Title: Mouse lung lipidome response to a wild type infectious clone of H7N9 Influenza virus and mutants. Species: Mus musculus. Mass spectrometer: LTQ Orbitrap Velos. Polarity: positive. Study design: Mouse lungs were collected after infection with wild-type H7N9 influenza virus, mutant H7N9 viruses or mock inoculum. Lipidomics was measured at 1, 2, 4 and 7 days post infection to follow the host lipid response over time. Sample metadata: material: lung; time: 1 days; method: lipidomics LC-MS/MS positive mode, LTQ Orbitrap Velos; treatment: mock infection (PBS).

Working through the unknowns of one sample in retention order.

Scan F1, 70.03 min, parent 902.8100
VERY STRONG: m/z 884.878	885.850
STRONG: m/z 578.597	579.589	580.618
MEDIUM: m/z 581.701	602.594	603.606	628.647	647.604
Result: Best ion formula, uncertain: C57H108NO6+. A better scan would help confirm this.

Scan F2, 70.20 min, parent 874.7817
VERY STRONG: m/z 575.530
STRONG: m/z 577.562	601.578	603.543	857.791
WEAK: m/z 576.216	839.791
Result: Best ion formula, uncertain: C55H104NO6+. Class: Glycerolipids.
Fragment ions: 575.530 C37H69NO3+• | 601.578 C37H77O5+

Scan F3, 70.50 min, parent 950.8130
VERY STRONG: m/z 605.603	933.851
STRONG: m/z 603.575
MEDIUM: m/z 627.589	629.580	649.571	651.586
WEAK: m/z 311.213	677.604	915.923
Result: Best ion formula, uncertain: C61H108NO6+. Class: Glycerolipids.
Fragment ions: 603.575 C43H73N+• | 605.603 C44H77+

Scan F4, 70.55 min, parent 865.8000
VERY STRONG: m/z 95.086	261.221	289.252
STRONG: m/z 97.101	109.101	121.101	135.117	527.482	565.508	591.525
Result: Best ion formula, uncertain: C53H105N2O6+. Another ion of the same compound would help confirm this.
Fragment ions: 95.086 C7H11+ | 97.101 C7H13+ | 109.101 C8H13+ | 121.101 C9H13+ | 135.117 C10H15+ | 261.221 C18H29O+ | 289.252 C20H33O+

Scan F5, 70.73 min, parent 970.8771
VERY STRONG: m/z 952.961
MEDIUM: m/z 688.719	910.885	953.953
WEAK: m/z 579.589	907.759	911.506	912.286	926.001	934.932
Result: Best ion formula, uncertain: C62H116NO6+.

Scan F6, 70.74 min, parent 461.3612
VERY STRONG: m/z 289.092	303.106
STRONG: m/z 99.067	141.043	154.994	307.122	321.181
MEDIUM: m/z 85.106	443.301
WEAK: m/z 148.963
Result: The ion is C29H49O4+. A better scan would help confirm this. Some main peaks are unassigned, so the spectrum may be mixed.

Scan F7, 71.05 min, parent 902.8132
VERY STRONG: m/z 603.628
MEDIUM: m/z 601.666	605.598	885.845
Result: The ion is C57H108NO6+. A better scan would help confirm this.

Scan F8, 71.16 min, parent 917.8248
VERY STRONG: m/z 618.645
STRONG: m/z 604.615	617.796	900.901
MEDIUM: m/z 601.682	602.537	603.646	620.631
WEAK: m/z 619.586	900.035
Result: Best ion formula, uncertain: C57H109N2O6+. Another ion of the same compound would help confirm this.
Fragment ions: 602.537 C35H72NO6+ | 603.646 C42H83O+ | 620.631 C41H82NO2+

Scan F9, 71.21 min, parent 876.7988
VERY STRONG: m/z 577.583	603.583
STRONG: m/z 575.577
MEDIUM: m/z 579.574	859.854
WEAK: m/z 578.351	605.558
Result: The ion is C55H106NO6+. A better scan would help confirm this.

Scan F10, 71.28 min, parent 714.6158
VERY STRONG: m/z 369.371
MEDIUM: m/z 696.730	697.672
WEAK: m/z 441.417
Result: Likely the lipid CE 22:6 (C49H76O2, [M+NH4]+). A better scan would help confirm this.
Fragment ions: 369.371 C24H49O2+

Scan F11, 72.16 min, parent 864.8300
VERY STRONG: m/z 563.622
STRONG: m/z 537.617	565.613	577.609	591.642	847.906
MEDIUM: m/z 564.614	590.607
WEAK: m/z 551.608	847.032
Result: Best ion formula, uncertain: C55H108NO5+. The selected precursor is its M+2 isotope peak.

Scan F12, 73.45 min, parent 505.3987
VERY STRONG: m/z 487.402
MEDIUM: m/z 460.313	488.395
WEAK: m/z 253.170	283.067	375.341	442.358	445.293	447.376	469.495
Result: Best ion formula, uncertain: C30H53N2O4+. A better scan would help confirm this. Some main peaks are unassigned, so the spectrum may be mixed.

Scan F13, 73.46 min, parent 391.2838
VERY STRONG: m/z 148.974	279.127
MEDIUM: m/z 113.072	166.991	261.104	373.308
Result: Best ion formula, uncertain: C24H39O4+. A better scan would help confirm this. Some main peaks are unassigned, so the spectrum may be mixed.

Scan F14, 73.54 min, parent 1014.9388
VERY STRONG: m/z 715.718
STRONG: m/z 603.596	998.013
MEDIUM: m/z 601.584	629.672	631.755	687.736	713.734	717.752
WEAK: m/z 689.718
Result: Best ion formula, uncertain: C65H124NO6+. Class: Glycerolipids.
Fragment ions: 687.736 C48H95O+ | 689.718 C47H93O2+

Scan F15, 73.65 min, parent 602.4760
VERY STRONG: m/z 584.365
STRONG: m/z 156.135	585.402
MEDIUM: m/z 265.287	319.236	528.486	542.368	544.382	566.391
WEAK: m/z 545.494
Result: Best ion formula, uncertain: C37H64NO5+. A better scan would help confirm this.

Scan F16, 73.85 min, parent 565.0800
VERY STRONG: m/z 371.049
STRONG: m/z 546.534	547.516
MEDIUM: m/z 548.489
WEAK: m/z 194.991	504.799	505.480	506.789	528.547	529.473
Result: Best ion formula, uncertain: C16H27N2O16P2+. A better scan would help confirm this.

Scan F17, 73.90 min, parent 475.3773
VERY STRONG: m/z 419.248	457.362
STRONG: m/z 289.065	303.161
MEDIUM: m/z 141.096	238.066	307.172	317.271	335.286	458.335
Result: Best ion formula, uncertain: C30H51O4+. Some main peaks are unassigned, so the spectrum may be mixed.

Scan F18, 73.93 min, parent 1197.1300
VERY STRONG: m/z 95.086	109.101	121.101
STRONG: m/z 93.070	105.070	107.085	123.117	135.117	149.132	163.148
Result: Fragments with one fitting formula: 163.148 C12H19+, 149.132 C11H17+, 135.117 C10H15+, 123.117 C9H15+, 121.101 C9H13+, 109.101 C8H13+, 107.085 C8H11+, 105.070 C8H9+, 95.086 C7H11+, 93.070 C7H9+. No formula scored well. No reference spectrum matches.

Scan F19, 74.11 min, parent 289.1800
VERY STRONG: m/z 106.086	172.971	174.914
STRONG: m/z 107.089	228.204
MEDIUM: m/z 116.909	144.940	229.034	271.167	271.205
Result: Best ion formula, uncertain: C18H25O3+. A better scan would help confirm this. Some main peaks are unassigned, so the spectrum may be mixed.

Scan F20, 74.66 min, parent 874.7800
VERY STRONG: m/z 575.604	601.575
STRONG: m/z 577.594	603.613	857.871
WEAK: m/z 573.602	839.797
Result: Best ion formula, uncertain: C55H104NO6+.

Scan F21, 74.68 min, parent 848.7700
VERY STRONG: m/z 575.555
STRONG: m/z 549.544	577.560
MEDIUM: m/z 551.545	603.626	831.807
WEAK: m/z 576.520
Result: The ion is C53H102NO6+. A better scan would help confirm this.

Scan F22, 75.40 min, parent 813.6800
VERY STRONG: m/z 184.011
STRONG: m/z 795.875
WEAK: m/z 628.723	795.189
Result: Best ion formula, uncertain: C47H94N2O6P+. A better scan would help confirm this.

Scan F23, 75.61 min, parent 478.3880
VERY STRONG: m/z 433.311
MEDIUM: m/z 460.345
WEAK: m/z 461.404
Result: Best ion formula, uncertain: C29H52NO4+. Another ion of the same compound would help confirm this. Some main peaks are unassigned, so the spectrum may be mixed.

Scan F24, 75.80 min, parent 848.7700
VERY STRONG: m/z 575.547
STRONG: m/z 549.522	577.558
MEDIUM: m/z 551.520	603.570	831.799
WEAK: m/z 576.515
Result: Best ion formula, uncertain: C53H102NO6+.

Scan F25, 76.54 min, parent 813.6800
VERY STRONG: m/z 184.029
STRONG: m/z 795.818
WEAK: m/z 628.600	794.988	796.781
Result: Best ion formula, uncertain: C47H94N2O6P+.
Fragment ions: 184.029 C8H9O3P+•

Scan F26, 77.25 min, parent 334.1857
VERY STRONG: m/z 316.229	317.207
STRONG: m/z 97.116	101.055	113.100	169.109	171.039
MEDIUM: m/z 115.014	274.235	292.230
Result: No formula scored well. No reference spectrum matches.

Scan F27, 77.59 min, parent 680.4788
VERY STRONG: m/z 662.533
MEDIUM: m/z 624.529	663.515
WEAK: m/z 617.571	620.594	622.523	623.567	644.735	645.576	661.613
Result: Best ion formula, uncertain: C42H67NO4P+. Another ion of the same compound would help confirm this. Some main peaks are unassigned, so the spectrum may be mixed.

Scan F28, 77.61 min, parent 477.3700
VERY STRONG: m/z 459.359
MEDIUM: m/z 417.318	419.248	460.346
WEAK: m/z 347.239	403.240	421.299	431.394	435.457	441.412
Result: Losses from the precursor: H2O to 459.359. Candidate ion formulas, none certain: C28H49N2O4+ (24% of fragment height). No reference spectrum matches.

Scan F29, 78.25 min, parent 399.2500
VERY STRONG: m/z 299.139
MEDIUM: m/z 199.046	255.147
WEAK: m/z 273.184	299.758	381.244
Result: The ion is C18H40O7P+. A better scan would help confirm this. Some main peaks are unassigned, so the spectrum may be mixed.

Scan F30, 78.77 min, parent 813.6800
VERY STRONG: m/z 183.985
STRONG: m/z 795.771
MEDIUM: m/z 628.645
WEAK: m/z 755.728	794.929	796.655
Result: Best ion formula, uncertain: C47H94N2O6P+. A better scan would help confirm this. Some main peaks are unassigned, so the spectrum may be mixed.

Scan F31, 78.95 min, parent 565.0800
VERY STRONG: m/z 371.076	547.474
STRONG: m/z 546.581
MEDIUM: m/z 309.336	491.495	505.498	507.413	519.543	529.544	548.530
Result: Best ion formula, uncertain: C16H27N2O16P2+. A better scan would help confirm this.

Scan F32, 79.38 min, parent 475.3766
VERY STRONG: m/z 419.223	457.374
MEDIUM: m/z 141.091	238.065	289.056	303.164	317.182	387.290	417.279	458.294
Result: Best ion formula, uncertain: C30H51O4+. Some main peaks are unassigned, so the spectrum may be mixed.

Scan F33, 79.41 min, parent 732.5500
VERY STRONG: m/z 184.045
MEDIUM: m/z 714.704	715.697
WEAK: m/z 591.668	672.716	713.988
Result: Candidate ion formulas, none certain: C40H79NO8P+ (36% of fragment height). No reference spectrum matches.

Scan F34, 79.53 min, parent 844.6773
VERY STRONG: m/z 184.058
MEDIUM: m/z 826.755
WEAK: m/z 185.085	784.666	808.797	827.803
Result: Best ion formula, uncertain: C48H95NO8P+.
